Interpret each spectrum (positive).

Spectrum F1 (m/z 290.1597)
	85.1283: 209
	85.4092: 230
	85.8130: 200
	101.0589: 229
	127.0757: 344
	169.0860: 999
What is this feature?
C13H24NO6+; most likely C13H20O6 as [M+NH4]+. No structure assigned. Retention time: 4.2 min. Energy setting: 30.
Assigned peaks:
  169.0860 C9H13O3+
  127.0757 C7H11O2+
  101.0589 C5H9O2+

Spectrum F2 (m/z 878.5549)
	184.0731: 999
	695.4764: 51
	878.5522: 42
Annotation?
Tentative composition C48H81NO11P+. Retention time: 4.2 min. Energy setting: 30.
Assigned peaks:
  878.5522 C48H81NO11P+ (precursor)
  695.4764 C43H68O5P+
  184.0731 C5H15NO4P+

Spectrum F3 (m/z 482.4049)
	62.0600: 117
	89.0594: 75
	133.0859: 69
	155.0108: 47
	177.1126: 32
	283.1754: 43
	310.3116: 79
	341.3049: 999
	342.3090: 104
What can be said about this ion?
Composition C25H56NO7+; not identified further. A better scan would help confirm this. Some main peaks are unassigned, so the spectrum may be mixed. The spectrum may be mixed. Retention time: 4.2 min. Energy setting: 30.

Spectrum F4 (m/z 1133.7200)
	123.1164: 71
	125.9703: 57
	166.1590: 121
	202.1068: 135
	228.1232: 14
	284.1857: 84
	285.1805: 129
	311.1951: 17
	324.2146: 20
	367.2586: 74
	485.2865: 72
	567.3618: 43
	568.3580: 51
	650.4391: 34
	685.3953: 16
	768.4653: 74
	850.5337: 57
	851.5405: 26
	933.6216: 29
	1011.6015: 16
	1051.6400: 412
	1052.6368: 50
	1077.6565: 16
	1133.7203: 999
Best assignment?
By mass alone: 166.1590 C11H20N+, 123.1164 C9H15+. Retention time: 4.2 min. Energy setting: 30.

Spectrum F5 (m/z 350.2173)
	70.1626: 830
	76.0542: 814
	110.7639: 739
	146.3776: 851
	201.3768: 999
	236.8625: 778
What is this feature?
Tentative composition C16H32NO7+. Another ion of the same compound would help confirm this. Some main peaks are unassigned, so the spectrum may be mixed. Retention time: 4.2 min. Energy setting: 30.

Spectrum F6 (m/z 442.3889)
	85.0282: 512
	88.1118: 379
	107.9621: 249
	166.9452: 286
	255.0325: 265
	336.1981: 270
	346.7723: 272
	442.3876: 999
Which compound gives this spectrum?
Tentative composition C26H52NO4+. The spectrum may be mixed. Retention time: 4.2 min. Energy setting: 30.

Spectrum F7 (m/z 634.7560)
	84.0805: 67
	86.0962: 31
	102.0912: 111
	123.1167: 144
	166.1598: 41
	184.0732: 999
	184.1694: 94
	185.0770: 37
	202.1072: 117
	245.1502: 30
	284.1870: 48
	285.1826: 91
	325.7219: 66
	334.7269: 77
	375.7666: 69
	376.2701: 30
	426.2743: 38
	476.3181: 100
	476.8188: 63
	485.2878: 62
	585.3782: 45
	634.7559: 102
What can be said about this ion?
By mass alone: 123.1167 C9H15+, 102.0912 C5H12NO+, 84.0805 C5H10N+. The spectrum may be mixed. Retention time: 4.2 min. Energy setting: 30.

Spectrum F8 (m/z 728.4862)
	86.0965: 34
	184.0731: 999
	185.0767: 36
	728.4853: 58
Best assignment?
Tentatively the lipid PS O-33:4 (C39H70NO9P, [M+H]+). A better scan would help confirm this. Retention time: 4.2 min. Energy setting: 30.
Assigned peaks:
  728.4853 C39H71NO9P+ (precursor)
  184.0731 C5H15NO4P+

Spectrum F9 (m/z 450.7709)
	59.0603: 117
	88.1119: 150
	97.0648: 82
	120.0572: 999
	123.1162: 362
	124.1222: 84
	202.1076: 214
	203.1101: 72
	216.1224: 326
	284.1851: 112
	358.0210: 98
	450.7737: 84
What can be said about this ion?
By mass alone: 123.1162 C9H15+, 97.0648 C6H9O+, 88.1119 C5H14N+, 59.0603 C2H7N2+. The spectrum may be mixed. Retention time: 4.2 min. Energy setting: 30.

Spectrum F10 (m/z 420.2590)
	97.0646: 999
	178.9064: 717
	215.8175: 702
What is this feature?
Tentative composition C20H38NO8+. A better scan would help confirm this. Some main peaks are unassigned, so the spectrum may be mixed. Retention time: 4.2 min. Energy setting: 30.

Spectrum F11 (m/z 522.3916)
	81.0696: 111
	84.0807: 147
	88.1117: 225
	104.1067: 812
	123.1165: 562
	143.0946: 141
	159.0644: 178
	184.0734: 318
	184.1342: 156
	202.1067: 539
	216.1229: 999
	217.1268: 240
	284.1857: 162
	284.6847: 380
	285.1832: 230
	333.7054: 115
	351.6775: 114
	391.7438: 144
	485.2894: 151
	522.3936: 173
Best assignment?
Composition C27H57NO6P+; not identified further. The spectrum may be mixed. Retention time: 4.2 min. Energy setting: 30.

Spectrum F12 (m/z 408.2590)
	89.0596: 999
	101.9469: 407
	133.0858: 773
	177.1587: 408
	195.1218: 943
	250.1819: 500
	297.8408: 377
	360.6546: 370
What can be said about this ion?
Tentative composition C19H38NO8+. A better scan would help confirm this. The spectrum may be mixed. Retention time: 4.2 min. Energy setting: 30.
Assigned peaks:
  195.1218 C8H19O5+
  133.0858 C6H13O3+
  89.0596 C4H9O2+

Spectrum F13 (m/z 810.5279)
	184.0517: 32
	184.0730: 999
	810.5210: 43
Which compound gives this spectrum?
C44H77NO10P+; most likely C44H76NO10P as [M+H]+. No structure assigned. Likely class: Glycerophospholipids. Retention time: 4.2 min. Energy setting: 30.
Candidates, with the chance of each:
  CCCCCCCCCCCCCCCC(=O)OCC(COP(=O)([O-])OCC[N+](C)(C)C)OC(=O)CCCC=CCC1C=CC(=O)C1=CC1OC1CCCCC as [M+H]+, p=4%
  CCCCCC=CC=CC(=O)CCCCCCCC(=O)OC(COC(=O)CCCCCCCCc1oc(CCC)c(C)c1C)COP(=O)(O)OCC[N+](C)(C)C as [M+H]+, p=3%
  CCC=CCC(O)C=CC=CCCCCCCCC(=O)OC(COC(=O)CCCCCCCCc1oc(CCC)c(C)c1C)COP(=O)(O)OCC[N+](C)(C)C as [M+H]+, p=3%
  CCC=CCC(O)C=CC=CCCCCCCCC(=O)OCC(COP(=O)(O)OCC[N+](C)(C)C)OC(=O)CCCCCCCCc1oc(CCC)c(C)c1C as [M+H]+, p=3%
  none of these, p=87%
Assigned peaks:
  810.5210 C44H77NO10P+ (precursor)
  184.0730 C5H15NO4P+

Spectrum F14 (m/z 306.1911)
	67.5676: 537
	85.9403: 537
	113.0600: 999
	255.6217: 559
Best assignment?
Tentative composition C14H28NO6+. A better scan would help confirm this. Some main peaks are unassigned, so the spectrum may be mixed. Retention time: 4.2 min. Energy setting: 30.

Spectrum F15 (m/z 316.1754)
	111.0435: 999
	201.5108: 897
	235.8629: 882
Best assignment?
Tentative composition C15H26NO6+. A better scan would help confirm this. The spectrum may be mixed. Retention time: 4.2 min. Energy setting: 30.

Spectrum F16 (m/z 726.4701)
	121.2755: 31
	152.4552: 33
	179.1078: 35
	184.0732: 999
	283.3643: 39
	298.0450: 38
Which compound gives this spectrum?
Tentatively the lipid PS O-33:5 (C39H68NO9P, [M+H]+). Retention time: 4.2 min. Energy setting: 30.
Assigned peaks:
  184.0732 C5H15NO4P+

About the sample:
MS platform: Thermo Orbitrap ID-X Tribrid
Study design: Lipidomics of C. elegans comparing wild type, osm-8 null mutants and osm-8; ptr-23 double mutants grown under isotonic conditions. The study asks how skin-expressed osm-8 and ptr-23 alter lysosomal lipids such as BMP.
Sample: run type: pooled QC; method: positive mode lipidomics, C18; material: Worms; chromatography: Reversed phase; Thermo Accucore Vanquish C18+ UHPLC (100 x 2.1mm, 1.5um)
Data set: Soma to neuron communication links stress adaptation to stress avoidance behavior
